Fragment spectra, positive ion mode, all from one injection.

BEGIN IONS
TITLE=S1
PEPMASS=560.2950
154.0487 6 C7H8NO3+
168.0610 10 C3H10N3O5+
168.0854 6
170.0091 7 C6H4NO5+
170.0459 7
185.0891 8
186.0921 7 C12H12NO+
203.1028 42 C8H15N2O4+
217.1165 100
218.1176 9
231.0970 24 C9H15N2O5+
232.1095 9
240.1060 6
258.9283 8
273.1568 6
277.1122 9 C9H17N4O6+
280.1336 7 C18H18NO2+
280.9500 7
293.1510 6
313.9935 9
327.1793 10 C17H27O6+
328.8731 8
337.2134 13 C18H29N2O4+
344.8641 7
420.0817 8
433.2154 6 C19H33N2O9+
534.8356 6
540.0059 7
END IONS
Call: Ion C24H42N5O10+, likely [M+H]+ of C24H41N5O10; structure open. A better scan would help confirm this. RT = 155 s.
Candidates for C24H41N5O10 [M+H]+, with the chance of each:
0.09 CCC(C)C(NC(=O)C(CCC(=O)O)NC(=O)C(N)C(C)O)C(=O)N1CCCC1C(=O)NC(C(=O)O)C(C)O (in silico)
0.05 CC(C)CC(NC(=O)C(CCC(=O)O)NC(=O)C(N)C(C)O)C(=O)N1CCCC1C(=O)NC(C(=O)O)C(C)O (in silico)
0.86 something else

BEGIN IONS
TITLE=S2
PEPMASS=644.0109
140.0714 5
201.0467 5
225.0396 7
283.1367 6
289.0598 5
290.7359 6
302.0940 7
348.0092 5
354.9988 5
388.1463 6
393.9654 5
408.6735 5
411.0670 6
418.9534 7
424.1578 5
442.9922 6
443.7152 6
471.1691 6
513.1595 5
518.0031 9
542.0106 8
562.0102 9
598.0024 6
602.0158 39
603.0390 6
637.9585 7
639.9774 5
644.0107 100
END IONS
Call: Neutral losses: CH2O2 to 598.0024. Small ions: 140.0714 C7H10NO2+. RT = 160 s

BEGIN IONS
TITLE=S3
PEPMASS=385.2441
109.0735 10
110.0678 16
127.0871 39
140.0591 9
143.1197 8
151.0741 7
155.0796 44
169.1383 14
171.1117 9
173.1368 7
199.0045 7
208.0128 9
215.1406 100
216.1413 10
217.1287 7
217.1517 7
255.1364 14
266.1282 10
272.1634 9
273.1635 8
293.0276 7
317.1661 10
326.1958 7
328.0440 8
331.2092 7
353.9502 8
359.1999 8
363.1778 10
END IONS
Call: The ion is C18H33N4O5+. A better scan would help confirm this. RT = 163 s

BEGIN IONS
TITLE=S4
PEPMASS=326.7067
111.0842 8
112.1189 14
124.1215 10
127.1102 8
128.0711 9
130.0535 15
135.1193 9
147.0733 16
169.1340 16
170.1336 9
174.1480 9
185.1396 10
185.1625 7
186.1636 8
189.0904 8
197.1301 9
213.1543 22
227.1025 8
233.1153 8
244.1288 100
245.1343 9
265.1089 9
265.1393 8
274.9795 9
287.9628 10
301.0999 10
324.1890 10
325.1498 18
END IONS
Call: Unknown. RT = 173 s

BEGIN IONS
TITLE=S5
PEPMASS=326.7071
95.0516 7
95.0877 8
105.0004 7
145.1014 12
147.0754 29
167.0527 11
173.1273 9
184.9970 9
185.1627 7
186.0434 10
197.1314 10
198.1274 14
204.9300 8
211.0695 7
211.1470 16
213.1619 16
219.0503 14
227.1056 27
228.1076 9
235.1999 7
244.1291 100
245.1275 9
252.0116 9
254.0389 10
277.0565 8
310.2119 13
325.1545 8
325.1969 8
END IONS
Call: Unknown. RT = 174 s

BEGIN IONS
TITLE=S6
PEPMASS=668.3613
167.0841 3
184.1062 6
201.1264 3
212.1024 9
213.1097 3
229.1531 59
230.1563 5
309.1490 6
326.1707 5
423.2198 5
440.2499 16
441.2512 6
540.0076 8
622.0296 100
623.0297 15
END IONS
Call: Ion C30H50N7O10+, likely [M+H]+ of C30H49N7O10; structure open. Some main peaks are unassigned, so the spectrum may be mixed. RT = 190 s

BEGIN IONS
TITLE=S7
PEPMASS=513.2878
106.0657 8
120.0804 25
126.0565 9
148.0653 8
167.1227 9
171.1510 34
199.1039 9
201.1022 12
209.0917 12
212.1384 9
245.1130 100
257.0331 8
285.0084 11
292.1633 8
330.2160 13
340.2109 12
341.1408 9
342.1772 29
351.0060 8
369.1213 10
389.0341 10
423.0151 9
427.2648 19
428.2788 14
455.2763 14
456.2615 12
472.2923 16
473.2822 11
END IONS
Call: Small ions: 120.0804 C8H10N+, 106.0657 C7H8N+. Often a marker: 120.0804 (phenylalanine immonium); isomers are possible. RT = 215 s

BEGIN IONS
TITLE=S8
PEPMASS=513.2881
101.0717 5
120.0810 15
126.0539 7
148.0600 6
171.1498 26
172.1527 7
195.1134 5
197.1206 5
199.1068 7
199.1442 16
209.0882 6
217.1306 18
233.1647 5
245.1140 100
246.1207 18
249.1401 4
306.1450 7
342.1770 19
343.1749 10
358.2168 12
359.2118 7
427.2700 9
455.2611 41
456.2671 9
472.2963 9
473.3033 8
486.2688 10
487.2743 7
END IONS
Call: Small ions: 171.1498 C9H19N2O+, 120.0810 C8H10N+. RT = 216 s

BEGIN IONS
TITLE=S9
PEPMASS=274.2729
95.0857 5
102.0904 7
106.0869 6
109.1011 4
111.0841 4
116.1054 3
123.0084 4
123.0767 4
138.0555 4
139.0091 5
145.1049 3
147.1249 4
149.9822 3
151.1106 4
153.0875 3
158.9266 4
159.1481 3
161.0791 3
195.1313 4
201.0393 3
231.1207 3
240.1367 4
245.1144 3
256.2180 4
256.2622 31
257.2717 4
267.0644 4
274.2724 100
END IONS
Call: Ion formula probably C16H36NO2+. RT = 296 s

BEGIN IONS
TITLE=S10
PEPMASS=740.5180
107.0865 12
109.1001 16 C8H13+
128.0595 14
133.1010 16 C10H13+
145.8154 10
147.1181 15
177.1694 10
184.0715 13
186.1329 12
202.1671 13
221.1418 10
225.1183 11
263.1635 11 C16H23O3+
263.2436 15
288.9154 10
303.2812 11
371.2185 9 C16H36O7P+
375.4226 11
405.7631 12
416.1760 10
522.3335 9 C29H49NO5P+
599.5017 100 C39H67O4+
600.5092 69 C35H71NO4P+
622.0537 13
705.4713 16
711.9043 10
737.4986 10
738.5327 12
END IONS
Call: Ion formula probably C41H75NO8P+. RT = 380 s

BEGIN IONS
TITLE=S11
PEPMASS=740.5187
95.0539 12
123.1146 15
135.0806 20 C9H11O+
139.1118 8 C9H15O+
142.1606 9
149.0921 8
151.1440 10
181.0797 8
183.0960 9
184.0743 43 C12H10NO+
189.1298 9
195.1190 9
243.0994 10 C8H20O6P+
263.2438 17
264.1271 9
306.2766 16
307.2267 9 C19H31O3+
313.1572 10
319.1980 15
355.2545 9
443.2771 11 C20H44O8P+
586.2740 8
599.5031 100 C39H67O4+
600.5029 47
623.4211 10 C39H60O4P+
682.3541 10
737.4928 11
738.4772 12
END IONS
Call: Ion formula probably C41H75NO8P+. Class: Glycerophospholipids. RT = 382 s

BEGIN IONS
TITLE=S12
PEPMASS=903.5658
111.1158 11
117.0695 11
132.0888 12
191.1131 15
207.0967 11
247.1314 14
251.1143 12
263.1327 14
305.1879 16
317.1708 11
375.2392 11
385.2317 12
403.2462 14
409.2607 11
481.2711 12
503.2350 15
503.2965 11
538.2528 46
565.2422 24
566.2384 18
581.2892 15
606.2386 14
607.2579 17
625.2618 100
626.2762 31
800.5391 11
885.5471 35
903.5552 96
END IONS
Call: Small ions: 117.0695 C9H9+, 111.1158 C8H15+. RT = 396 s

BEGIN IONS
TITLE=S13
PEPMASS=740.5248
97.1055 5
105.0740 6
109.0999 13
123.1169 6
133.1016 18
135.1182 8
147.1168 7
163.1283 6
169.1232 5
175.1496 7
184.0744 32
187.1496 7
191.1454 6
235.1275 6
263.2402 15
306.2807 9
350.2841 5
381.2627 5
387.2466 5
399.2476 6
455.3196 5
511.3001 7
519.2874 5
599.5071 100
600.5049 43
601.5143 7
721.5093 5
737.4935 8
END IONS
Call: The ion is C41H75NO8P+. A better scan would help confirm this. RT = 411 s

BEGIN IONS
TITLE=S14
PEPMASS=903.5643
101.0567 5
126.0641 4
149.0919 5 C5H13N2O3+
184.0749 5 C12H10NO+
419.2682 5 C27H35N2O2+
461.2845 5 C34H37O+
503.2421 12
521.2527 8
528.3384 4 C37H42N3+
537.2521 29 C32H33N4O4+
538.2642 25 C30H38N2O7+•
539.2693 13 C37H35N2O2+
565.2417 29 C33H33N4O5+
566.2615 7 C34H36N3O5+
569.3441 6
581.2910 12 C37H41O6+
582.2721 5
606.2529 11
607.2527 19 C35H35N4O6+
608.2656 6 C37H38NO7+
624.2442 8
624.2740 6
625.2622 96 C35H37N4O7+
626.2653 29
627.2772 11 C35H39N4O7+
885.5530 18 C55H73N4O6+ (H2O lost)
886.5500 14
903.5634 100 C55H75N4O7+ (precursor)
END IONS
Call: Ion formula probably C55H75N4O7+. This spectrum alone may not be enough to confirm it. RT = 418 s.
Candidates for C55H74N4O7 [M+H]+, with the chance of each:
0.10 C=Cc1c(C)c2cc3nc(c4c5nc(cc6[nH]c(cc1[nH]2)c(C)c6CC)C(C)=C5C(=O)OC4(O)C(=O)OC)C(CCC(=O)OCC=C(C)CCCC(C)CCCC(C)CCCC(C)C)C3C
0.90 something else

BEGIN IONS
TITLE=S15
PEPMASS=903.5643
135.0783 3
503.2387 11 C29H33N3O5+•
504.2471 3
521.2546 14
537.2474 35 C32H33N4O4+
538.2557 30
539.2599 21 C38H35O3+
565.2424 31 C33H33N4O5+
566.2562 13 C35H36NO6+
567.2451 8
581.2755 19 C34H37N4O5+
607.2546 19 C35H35N4O6+
608.2580 10
624.2563 8
625.2650 100 C35H37N4O7+
626.2672 42
627.2675 9
885.5486 24 C55H73N4O6+ (H2O lost)
886.5563 13 C55H74N4O6+•
887.5604 6
901.5410 3
903.5662 98 C55H75N4O7+ (precursor)
END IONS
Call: Ion formula probably C55H75N4O7+. This spectrum alone may not be enough to confirm it. RT = 441 s.
Candidates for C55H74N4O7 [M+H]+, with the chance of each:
0.10 C=Cc1c(C)c2cc3nc(c4c5nc(cc6[nH]c(cc1[nH]2)c(C)c6CC)C(C)=C5C(=O)OC4(O)C(=O)OC)C(CCC(=O)OCC=C(C)CCCC(C)CCCC(C)CCCC(C)C)C3C
0.90 something else

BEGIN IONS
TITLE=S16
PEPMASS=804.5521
146.9825 86
164.9919 10
167.1119 5
175.1495 10
184.0746 20 C12H10NO+
207.9999 6 C5H7NO6P+
264.2348 5
293.1787 4
317.1742 6 C19H25O4+
439.2262 5
465.2393 7 C25H38O6P+
502.3283 6 C26H49NO6P+
573.4933 5
575.5037 14 C37H67O4+
599.5005 51 C39H67O4+
600.5198 15
619.4600 6
621.4860 100
622.4869 43
623.5060 9
717.4504 9 C41H66O8P+ (C5H13N lost)
719.4630 5 C41H68O8P+ (C5H11N lost)
745.4114 5
745.4741 46
746.4837 32 C43H71O8P+•
747.4815 11
802.5361 7
804.5543 75 C46H79NO8P+ (precursor)
END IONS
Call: Likely the lipid PC 38:7 (C46H78NO8P, [M+H]+). RT = 444 s

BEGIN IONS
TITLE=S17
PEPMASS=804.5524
107.0873 4
109.1050 5
135.1188 6
146.9805 81
149.1346 5
163.1512 7
164.9932 7
184.0709 18
319.2759 4
439.2361 4
465.2350 9
466.2440 4
502.3320 4
573.4817 8
575.5060 12
576.5020 4
599.5015 33 C39H67O4+
600.5105 11
619.4647 5
621.4862 100
622.4920 30
623.4809 9
717.4478 8 C41H66O8P+ (C5H13N lost)
718.4417 6 C40H65NO8P+ (C6H14 lost)
745.4783 60 C43H70O8P+ (C3H9N lost)
746.4870 24 C43H71O8P+•
747.4869 5
804.5495 69 C46H79NO8P+ (precursor)
END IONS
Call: Ion C46H79NO8P+, likely [M+H]+ of C46H78NO8P; structure open. RT = 445 s

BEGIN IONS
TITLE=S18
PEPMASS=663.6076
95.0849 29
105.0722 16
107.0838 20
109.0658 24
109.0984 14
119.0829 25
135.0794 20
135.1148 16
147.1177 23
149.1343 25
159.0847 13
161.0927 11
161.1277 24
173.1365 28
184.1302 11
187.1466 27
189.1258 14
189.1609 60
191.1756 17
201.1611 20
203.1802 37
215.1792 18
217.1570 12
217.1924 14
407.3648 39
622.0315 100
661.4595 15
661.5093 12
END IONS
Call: Small ions: 95.0849 C7H11+. RT = 456 s

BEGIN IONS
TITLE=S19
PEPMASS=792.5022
125.0605 4 C7H9O2+
145.1007 4
149.1338 7
161.1348 3
167.0681 4
184.0739 100 C5H15NO4P+
185.0772 9
186.0771 7
187.1489 4
213.1236 3
215.1828 4
222.0894 4
257.2294 4
259.2003 3
313.2752 11
317.2520 11
327.2436 3
335.2676 3
467.3817 4
507.4053 4
532.4530 3
573.4871 34 C37H65O4+
574.4885 13
589.4793 12 C37H65O5+
590.4792 6 C36H64NO5+
772.5628 3
789.5461 4
790.5474 5
END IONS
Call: Ion formula probably C40H75NO12P+. RT = 492 s

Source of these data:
Instrument: maXis
Run type: blank
Method: maXis Q-TOF, C18, positive ESI
Title: 3DAtta texana fungus garden
